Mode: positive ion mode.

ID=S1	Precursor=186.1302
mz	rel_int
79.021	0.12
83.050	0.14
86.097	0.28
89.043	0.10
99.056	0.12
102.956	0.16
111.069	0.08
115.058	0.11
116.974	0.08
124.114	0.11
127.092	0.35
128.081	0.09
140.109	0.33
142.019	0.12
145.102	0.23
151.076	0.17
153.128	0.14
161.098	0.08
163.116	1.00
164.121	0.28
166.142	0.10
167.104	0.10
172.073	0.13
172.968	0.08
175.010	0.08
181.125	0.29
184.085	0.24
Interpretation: Unassigned. It comes off at 177 s.

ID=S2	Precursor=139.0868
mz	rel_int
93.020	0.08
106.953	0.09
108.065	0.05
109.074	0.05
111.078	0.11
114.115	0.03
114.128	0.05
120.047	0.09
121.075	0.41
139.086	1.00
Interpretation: Likely formula C7H10N2O ([M+H]+, ion C7H11N2O+). A better scan would help confirm this. It comes off at 140 s.
Ranked candidates for C7H10N2O [M+H]+: 2-(3-methylpyrazin-2-yl)ethanol, Cc1nccnc1CCO (0.27); 2-(6-methylpyrazin-2-yl)ethanol, Cc1cncc(CCO)n1 (0.19); 2-(5-methylpyrazin-2-yl)ethanol, Cc1cnc(CCO)cn1 (0.04); 3-(2-methyl-1H-imidazol-5-yl)prop-2-en-1-ol, Cc1ncc(C=CCO)[nH]1 (0.03); other (0.47)
Assigned peaks: m/z 121.075 C7H9N2+ (loss of H2O); m/z 139.086 C7H11N2O+ precursor

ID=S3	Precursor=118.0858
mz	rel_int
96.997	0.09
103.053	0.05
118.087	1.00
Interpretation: Tentative composition C5H12NO2+. A better scan would help confirm this. It comes off at 102 s.

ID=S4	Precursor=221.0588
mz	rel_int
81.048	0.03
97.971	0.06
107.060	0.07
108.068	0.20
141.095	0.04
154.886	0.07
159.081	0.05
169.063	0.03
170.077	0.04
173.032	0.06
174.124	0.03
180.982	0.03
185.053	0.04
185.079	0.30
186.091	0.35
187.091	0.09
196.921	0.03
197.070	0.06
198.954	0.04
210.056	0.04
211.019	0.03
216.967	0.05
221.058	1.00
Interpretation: Ion formula C10H10ClN4+; adduct and structure open. A better scan would help confirm this. It comes off at 53 s.

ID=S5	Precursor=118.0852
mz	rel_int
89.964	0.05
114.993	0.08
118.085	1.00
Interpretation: Tentative composition C5H12NO2+. Possibly formed in the source. It comes off at 37 s.

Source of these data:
Mass spectrometer: maXis 4G
Run type: blank
Project: AMG Bloom Attack
Keywords: bacteria, cultures, bloom
